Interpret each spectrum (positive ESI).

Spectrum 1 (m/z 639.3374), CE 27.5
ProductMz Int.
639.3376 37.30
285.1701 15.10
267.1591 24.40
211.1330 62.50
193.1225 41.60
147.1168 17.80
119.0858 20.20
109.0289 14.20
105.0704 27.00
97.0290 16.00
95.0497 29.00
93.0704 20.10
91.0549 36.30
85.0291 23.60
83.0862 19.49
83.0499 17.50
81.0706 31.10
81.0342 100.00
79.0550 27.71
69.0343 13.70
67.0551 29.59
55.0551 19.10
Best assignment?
Ion formula probably C33H51O12+. Estimated probability 0.81.

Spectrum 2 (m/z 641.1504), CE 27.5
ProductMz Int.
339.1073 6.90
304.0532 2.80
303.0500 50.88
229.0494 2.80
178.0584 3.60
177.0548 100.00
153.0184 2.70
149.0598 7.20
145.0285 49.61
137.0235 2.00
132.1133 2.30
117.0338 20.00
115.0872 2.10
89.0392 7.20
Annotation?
Tentatively Quercetin-3-O-(6"-feruloyl)-.beta.-galactopyranoside, COc1cc(C=CC(=O)OCC2OC(Oc3c(-c4ccc(O)c(O)c4)oc4cc(O)cc(O)c4c3=O)C(O)C(O)C2O)ccc1O or a related isomer (C31H28O15, [M+H]+). Class: Flavonoids. Estimated probability 0.52.
Candidates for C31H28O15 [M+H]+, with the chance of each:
Quercetin-3-O-(6"-feruloyl)-.beta.-galactopyranoside, COc1cc(C=CC(=O)OCC2OC(Oc3c(-c4ccc(O)c(O)c4)oc4cc(O)cc(O)c4c3=O)C(O)C(O)C2O)ccc1O 15%
other 85%

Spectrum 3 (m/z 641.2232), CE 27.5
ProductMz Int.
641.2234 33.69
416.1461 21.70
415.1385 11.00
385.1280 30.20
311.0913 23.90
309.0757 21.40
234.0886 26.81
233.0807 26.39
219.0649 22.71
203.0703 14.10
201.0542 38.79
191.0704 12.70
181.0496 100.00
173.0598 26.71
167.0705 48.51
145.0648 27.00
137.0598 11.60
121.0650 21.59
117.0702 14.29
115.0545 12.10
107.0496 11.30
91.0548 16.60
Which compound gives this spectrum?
Ion C33H37O13+, likely [M+H]+ of C33H36O13; structure open. Class: Furanoid lignans. Estimated probability 0.75.

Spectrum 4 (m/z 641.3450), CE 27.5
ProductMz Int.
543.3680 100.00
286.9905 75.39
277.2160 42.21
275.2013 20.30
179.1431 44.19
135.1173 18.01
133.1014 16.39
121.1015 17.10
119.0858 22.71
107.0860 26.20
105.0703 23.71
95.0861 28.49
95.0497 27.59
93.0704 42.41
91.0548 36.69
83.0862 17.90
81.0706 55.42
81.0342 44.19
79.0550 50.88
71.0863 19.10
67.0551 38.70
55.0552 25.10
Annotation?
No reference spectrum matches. No confident formula. Mass differences fit H3PO4 to 543.3680. Small ions: 135.1173 C10H15+, 119.0858 C9H11+, 107.0860 C8H11+, 105.0703 C8H9+, 95.0861 C7H11+, 95.0497 C6H7O+, 93.0704 C7H9+, 91.0548 C7H7+.

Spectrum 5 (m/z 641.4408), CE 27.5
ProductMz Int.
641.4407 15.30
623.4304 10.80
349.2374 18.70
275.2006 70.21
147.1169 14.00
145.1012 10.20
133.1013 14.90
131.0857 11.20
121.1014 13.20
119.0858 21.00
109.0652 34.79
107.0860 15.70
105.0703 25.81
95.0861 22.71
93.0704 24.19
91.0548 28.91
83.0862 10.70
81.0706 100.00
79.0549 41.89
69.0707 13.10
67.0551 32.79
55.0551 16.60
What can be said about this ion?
Ion C39H61O7+, likely [M+H]+ of C39H60O7; structure open. Estimated probability 0.72.
Candidates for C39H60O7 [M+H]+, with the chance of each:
CCC=CCC1C(=O)C=CC1CCCCCCCC(=O)OCC(CO)OC(=O)CCCCCCCC1C=CC(=O)C1CC=CCC (in silico) 13%
CCC=CCC1C(=O)C=CC1CCCCCCCC(=O)OCC(O)COC(=O)CCCCCCCC1C=CC(=O)C1CC=CCC (in silico) 4%
other 83%

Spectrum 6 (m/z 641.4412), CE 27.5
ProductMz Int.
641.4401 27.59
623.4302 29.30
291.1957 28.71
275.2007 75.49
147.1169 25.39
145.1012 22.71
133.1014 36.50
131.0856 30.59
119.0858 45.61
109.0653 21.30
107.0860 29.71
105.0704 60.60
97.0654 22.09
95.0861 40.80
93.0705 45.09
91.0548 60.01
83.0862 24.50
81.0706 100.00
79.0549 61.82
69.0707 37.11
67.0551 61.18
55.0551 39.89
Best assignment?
Ion C39H61O7+, likely [M+H]+ of C39H60O7; structure open. Estimated probability 0.70.
Candidates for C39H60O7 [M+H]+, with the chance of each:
CCC=CCC1C(=O)C=CC1CCCCCCCC(=O)OCC(CO)OC(=O)CCCCCCCC1C=CC(=O)C1CC=CCC (in silico) 13%
CCC=CCC1C(=O)C=CC1CCCCCCCC(=O)OCC(O)COC(=O)CCCCCCCC1C=CC(=O)C1CC=CCC (in silico) 4%
other 83%

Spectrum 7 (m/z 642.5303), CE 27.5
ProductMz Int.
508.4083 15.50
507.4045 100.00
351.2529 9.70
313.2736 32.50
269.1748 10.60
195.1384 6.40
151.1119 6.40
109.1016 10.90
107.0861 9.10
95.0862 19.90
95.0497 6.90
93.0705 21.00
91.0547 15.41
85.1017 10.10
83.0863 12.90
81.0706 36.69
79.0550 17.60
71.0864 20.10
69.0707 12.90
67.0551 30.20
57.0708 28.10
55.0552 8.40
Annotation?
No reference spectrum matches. No confident formula. Small ions: 151.1119 C10H15O+, 109.1016 C8H13+, 107.0861 C8H11+, 95.0862 C7H11+, 95.0497 C6H7O+, 93.0705 C7H9+, 91.0547 C7H7+, 85.1017 C6H13+.

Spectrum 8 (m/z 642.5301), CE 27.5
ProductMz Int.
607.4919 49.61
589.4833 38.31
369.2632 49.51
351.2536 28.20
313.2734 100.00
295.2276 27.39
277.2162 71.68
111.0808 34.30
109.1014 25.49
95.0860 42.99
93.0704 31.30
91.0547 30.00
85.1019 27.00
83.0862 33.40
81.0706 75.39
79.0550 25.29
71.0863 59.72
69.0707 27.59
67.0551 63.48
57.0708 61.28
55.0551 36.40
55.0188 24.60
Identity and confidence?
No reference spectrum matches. No confident formula. Small ions: 111.0808 C7H11O+, 109.1014 C8H13+, 95.0860 C7H11+, 93.0704 C7H9+, 91.0547 C7H7+.

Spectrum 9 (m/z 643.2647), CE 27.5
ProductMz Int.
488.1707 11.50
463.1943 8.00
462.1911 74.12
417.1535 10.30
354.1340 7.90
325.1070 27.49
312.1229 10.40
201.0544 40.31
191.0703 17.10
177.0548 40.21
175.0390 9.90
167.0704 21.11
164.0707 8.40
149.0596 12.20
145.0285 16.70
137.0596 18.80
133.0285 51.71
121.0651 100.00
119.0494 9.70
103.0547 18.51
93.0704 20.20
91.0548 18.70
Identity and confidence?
Tentatively Cannabisin E, COc1cc(C(O)C(Oc2ccc(C=CC(=O)NCCc3ccc(O)cc3)cc2OC)C(=O)NCCc2ccc(O)cc2)ccc1O (C36H38N2O9, [M+H]+). Estimated probability 0.57.
Candidates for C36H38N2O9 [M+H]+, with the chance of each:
Cannabisin E, COc1cc(C(O)C(Oc2ccc(C=CC(=O)NCCc3ccc(O)cc3)cc2OC)C(=O)NCCc2ccc(O)cc2)ccc1O 57%
COc1cc(C=CC(=O)NCCc2ccc(O)cc2)cc(OC(C(=O)NCCc2ccc(O)cc2)C(O)c2ccc(O)c(OC)c2)c1 11%
other 32%

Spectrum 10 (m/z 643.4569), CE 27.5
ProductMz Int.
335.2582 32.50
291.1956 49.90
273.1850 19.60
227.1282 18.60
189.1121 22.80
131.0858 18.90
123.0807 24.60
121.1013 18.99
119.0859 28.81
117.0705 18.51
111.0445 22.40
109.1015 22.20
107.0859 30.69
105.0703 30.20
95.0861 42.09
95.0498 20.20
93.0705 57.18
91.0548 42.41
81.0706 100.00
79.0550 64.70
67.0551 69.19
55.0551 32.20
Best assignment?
Ion formula probably C39H63O7+. Estimated probability 0.89.

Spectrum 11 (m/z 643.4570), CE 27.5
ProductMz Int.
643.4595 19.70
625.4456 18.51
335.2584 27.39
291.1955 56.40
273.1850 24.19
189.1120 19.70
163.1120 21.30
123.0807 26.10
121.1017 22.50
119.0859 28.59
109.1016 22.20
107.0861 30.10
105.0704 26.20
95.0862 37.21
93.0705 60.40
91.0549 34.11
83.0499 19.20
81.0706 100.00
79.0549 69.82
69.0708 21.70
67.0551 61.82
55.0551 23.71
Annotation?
Ion formula probably C39H63O7+. Estimated probability 0.89.

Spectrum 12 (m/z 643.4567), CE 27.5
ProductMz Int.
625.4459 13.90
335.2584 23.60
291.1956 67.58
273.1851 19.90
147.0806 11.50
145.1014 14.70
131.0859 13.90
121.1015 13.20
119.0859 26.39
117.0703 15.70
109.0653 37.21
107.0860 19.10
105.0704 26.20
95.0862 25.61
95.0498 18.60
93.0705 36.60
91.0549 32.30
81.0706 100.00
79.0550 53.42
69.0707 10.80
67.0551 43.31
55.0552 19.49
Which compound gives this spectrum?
Ion formula probably C39H63O7+. Estimated probability 0.89.

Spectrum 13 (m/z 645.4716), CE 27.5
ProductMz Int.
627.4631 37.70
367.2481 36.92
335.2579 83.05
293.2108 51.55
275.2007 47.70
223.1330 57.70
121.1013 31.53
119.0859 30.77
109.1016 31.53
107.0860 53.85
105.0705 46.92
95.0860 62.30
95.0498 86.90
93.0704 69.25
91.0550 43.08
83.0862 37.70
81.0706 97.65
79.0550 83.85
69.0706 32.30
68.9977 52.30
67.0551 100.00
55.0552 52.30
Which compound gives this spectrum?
Ion formula probably C39H65O7+.

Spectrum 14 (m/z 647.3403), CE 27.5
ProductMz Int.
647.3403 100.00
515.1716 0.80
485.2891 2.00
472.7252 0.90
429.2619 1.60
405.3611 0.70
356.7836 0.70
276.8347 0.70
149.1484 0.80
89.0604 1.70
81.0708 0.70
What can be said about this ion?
Ion formula probably C33H52NaO11+. Estimated probability 0.80.

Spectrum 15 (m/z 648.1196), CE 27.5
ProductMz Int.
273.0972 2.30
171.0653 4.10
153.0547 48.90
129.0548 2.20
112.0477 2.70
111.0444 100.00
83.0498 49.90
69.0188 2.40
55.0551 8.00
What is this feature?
Ion formula probably C28H26NO17+. Estimated probability 0.80.

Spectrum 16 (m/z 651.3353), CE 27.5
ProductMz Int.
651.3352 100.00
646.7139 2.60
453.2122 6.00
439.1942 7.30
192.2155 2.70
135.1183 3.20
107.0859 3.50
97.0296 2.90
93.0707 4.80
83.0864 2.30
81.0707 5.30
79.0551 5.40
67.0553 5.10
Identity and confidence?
Ion formula probably C32H52NaO12+. Estimated probability 0.70.

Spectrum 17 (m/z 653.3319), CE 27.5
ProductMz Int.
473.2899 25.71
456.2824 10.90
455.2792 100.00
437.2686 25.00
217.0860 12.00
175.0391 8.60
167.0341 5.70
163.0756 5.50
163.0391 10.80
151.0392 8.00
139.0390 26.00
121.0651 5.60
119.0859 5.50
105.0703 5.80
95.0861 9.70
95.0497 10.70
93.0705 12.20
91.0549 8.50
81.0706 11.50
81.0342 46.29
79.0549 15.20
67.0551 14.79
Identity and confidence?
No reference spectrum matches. No confident formula. Small ions: 139.0390 C7H7O3+, 121.0651 C8H9O+, 119.0859 C9H11+, 105.0703 C8H9+, 95.0861 C7H11+, 95.0497 C6H7O+, 93.0705 C7H9+, 91.0549 C7H7+.

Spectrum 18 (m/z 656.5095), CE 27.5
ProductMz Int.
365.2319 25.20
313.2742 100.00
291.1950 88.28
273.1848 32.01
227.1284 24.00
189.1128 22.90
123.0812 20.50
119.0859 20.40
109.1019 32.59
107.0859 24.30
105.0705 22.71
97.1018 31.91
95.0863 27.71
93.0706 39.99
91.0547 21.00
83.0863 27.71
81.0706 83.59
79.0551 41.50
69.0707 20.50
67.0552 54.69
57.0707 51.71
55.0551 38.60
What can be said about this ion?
Tentatively CCCCCCCCCCCCCCCC(=O)OCC(CO)OC(=O)CC=CCC1C(O)CC(O)C1C=CC(O)CCCCC or a related isomer (C37H66O8, [M+NH4]+). Class: Fatty Acyls. Estimated probability 0.50.

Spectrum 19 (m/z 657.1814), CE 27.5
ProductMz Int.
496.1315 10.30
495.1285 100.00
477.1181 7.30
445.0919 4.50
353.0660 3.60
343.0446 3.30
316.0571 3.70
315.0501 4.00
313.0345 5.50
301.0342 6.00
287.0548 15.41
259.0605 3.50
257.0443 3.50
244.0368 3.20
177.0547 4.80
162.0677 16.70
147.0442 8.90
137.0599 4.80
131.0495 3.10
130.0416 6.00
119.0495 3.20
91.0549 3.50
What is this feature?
Ion C32H33O15+, likely [M+H]+ of C32H32O15; structure open. Estimated probability 0.83.

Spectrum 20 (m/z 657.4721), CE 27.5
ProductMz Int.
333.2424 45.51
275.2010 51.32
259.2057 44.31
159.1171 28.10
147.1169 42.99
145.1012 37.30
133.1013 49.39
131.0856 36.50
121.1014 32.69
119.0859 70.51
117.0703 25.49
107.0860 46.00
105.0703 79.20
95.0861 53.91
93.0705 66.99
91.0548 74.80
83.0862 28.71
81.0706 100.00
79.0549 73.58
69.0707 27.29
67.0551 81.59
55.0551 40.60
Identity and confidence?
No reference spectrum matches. No confident formula. Small ions: 147.1169 C11H15+, 133.1013 C10H13+, 119.0859 C9H11+, 107.0860 C8H11+, 105.0703 C8H9+, 95.0861 C7H11+, 93.0705 C7H9+, 91.0548 C7H7+.

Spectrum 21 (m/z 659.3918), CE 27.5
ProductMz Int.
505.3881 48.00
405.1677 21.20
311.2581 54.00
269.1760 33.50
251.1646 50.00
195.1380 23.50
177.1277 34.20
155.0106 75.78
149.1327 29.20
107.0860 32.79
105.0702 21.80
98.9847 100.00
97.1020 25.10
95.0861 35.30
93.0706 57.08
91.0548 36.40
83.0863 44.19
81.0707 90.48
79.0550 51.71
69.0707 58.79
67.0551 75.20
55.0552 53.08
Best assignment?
Ion formula probably C34H60O10P+. Estimated probability 0.56.

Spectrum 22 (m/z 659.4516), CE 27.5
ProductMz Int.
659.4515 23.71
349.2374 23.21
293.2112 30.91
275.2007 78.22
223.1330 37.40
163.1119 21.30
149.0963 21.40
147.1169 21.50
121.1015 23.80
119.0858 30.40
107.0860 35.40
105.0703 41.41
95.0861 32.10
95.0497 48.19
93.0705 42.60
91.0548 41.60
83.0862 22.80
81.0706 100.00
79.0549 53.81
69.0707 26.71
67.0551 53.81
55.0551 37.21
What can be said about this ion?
Ion formula probably C39H63O8+. Estimated probability 0.59.

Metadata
Species named by the depositors: Persicaria chinensis
Instrument: Q Exactive
Data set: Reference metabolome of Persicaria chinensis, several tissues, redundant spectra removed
